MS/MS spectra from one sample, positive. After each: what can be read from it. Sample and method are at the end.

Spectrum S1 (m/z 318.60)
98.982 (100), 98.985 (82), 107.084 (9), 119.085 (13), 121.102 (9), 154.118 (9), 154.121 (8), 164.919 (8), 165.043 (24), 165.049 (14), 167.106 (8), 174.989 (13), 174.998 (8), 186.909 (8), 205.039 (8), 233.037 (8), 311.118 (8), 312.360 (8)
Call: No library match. No confident formula. Observed at 703 s.

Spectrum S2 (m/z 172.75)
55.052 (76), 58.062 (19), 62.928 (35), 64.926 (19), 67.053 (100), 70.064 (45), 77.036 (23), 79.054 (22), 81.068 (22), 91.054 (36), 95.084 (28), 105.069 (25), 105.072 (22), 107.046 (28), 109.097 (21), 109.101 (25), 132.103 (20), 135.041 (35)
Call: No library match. No confident formula. Observed at 704 s.

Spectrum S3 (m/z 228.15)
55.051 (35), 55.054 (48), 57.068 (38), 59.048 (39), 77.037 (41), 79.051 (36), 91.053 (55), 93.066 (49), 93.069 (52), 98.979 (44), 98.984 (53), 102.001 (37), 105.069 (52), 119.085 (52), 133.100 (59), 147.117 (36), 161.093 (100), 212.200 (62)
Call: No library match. No confident formula. By mass alone: 147.117 C11H15+, 119.085 C9H11+. Observed at 704 s.

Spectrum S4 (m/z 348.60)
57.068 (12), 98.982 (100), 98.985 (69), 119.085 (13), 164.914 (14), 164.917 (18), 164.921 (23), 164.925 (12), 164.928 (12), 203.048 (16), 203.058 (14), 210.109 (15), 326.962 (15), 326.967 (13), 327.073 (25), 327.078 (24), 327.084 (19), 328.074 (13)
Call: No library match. No confident formula. By mass alone: 119.085 C9H11+. Observed at 704 s.

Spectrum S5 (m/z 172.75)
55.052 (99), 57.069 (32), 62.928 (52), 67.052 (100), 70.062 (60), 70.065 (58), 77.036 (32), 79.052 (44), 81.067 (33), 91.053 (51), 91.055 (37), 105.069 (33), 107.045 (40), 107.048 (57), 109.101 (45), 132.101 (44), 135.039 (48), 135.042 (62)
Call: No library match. No confident formula. Observed at 705 s.

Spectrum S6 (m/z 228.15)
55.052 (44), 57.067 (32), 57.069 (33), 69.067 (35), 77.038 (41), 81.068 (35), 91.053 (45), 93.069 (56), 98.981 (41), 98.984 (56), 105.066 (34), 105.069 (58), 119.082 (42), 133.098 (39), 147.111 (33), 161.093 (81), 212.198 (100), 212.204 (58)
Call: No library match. No confident formula. By mass alone: 77.038 C6H5+, 57.069 C4H9+. Observed at 705 s.

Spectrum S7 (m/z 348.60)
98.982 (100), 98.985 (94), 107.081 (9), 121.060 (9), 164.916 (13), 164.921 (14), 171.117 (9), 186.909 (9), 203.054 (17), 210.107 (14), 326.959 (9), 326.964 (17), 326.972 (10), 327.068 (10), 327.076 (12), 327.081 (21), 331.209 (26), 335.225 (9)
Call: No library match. No confident formula. By mass alone: 107.081 C3H11N2O2+. Observed at 705 s.

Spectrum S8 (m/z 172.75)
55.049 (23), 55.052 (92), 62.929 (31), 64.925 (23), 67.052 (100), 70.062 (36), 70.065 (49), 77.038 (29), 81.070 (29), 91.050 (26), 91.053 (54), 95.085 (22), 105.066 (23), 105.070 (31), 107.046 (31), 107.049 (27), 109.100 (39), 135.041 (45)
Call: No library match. No confident formula. Observed at 705 s.

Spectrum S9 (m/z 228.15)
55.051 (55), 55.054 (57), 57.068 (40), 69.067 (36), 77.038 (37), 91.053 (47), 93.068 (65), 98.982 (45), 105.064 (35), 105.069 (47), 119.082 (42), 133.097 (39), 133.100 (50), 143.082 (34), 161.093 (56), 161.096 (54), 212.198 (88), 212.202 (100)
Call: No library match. No confident formula. By mass alone: 77.038 C6H5+. Observed at 705 s.

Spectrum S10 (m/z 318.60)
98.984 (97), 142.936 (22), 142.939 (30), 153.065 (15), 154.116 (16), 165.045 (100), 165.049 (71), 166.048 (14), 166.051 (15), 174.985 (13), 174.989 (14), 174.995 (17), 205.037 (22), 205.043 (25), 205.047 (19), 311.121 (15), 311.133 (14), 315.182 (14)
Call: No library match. No confident formula. Observed at 706 s.

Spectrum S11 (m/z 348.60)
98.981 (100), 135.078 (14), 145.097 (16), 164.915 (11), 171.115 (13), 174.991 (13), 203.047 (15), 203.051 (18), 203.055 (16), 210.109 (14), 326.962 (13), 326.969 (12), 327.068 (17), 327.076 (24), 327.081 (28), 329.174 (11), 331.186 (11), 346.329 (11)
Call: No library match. No confident formula. By mass alone: 145.097 C6H13N2O2+. Observed at 706 s.

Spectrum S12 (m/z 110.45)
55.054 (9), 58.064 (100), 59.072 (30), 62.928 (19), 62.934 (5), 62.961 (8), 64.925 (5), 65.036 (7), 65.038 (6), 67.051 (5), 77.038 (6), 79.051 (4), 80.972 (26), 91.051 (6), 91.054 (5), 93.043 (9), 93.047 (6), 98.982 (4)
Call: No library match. No confident formula. Observed at 706 s.

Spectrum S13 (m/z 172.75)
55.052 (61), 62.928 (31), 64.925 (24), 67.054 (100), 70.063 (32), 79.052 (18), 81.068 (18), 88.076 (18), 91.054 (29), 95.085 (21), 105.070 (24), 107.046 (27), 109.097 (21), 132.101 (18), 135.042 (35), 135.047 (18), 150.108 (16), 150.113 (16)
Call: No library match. No confident formula. Observed at 706 s.

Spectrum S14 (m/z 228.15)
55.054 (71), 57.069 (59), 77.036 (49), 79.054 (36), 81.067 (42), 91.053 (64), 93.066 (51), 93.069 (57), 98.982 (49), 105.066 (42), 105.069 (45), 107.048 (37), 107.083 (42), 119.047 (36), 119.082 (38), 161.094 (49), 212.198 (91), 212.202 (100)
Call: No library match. No confident formula. Observed at 706 s.

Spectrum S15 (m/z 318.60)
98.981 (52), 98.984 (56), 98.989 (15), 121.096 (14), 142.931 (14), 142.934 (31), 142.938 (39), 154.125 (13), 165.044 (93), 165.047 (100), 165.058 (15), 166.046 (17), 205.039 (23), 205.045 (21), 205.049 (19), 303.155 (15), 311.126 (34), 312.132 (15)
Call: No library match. No confident formula. Observed at 706 s.

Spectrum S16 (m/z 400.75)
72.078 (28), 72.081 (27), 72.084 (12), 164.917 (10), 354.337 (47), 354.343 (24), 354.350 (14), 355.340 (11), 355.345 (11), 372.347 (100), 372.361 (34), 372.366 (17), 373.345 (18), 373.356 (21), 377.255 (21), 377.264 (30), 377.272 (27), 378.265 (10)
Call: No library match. No confident formula. By mass alone: 72.081 C4H10N+. Observed at 706 s.

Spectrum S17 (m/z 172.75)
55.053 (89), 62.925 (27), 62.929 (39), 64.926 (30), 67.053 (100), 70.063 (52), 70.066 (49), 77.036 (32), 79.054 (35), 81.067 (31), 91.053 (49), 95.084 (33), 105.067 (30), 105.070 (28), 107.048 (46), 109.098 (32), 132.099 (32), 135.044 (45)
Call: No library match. No confident formula. Observed at 707 s.

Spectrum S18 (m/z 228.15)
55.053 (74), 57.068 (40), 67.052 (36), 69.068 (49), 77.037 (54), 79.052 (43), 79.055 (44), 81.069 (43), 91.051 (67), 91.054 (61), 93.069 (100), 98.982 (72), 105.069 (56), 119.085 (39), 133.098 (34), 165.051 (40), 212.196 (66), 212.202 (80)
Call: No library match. No confident formula. By mass alone: 119.085 C9H11+, 91.054 C7H7+, 81.069 C6H9+, 79.055 C6H7+. Commonly read as 91.054 (benzyl or tropylium), though other structures fit. Observed at 707 s.

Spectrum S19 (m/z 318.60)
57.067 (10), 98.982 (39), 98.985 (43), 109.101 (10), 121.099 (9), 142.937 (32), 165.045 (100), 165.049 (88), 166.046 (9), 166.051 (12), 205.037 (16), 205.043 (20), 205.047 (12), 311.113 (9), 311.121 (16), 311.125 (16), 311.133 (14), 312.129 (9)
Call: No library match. No confident formula. By mass alone: 109.101 C8H13+. Observed at 707 s.

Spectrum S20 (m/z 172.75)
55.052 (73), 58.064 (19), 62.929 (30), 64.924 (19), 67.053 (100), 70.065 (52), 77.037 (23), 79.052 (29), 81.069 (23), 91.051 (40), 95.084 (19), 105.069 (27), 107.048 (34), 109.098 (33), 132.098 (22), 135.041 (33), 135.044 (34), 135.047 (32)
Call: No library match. No confident formula. Observed at 707 s.

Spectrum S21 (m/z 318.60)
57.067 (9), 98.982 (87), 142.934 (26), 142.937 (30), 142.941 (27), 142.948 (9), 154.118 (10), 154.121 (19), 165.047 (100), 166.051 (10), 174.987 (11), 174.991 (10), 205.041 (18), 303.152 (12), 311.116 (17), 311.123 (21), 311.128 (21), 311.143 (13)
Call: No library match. No confident formula. Observed at 708 s.

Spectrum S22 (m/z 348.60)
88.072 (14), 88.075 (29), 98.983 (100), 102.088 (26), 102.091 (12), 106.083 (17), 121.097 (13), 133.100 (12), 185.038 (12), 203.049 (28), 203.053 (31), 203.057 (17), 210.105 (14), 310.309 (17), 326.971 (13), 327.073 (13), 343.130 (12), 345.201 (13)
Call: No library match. No confident formula. By mass alone: 121.097 C4H13N2O2+, 102.091 C5H12NO+, 88.075 C4H10NO+. Observed at 708 s.

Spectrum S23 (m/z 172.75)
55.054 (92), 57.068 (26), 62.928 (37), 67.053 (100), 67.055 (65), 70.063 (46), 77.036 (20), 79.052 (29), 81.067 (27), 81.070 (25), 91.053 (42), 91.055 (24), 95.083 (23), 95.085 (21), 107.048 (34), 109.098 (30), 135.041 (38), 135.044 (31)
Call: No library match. No confident formula. Observed at 708 s.

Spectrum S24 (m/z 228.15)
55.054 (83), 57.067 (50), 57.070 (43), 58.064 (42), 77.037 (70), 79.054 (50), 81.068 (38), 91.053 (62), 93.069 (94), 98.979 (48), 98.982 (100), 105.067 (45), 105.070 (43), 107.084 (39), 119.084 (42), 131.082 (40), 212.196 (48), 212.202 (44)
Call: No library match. No confident formula. By mass alone: 105.070 C8H9+. Observed at 708 s.

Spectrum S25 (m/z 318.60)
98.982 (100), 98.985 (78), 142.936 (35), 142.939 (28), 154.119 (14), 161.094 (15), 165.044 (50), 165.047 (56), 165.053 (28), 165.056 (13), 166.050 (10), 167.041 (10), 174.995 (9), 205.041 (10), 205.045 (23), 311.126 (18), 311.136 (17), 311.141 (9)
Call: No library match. No confident formula. Observed at 708 s.

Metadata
Species named by the depositors: Water
Method: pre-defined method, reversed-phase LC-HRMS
Material: drinking water passive sampler extract
Keywords: Network
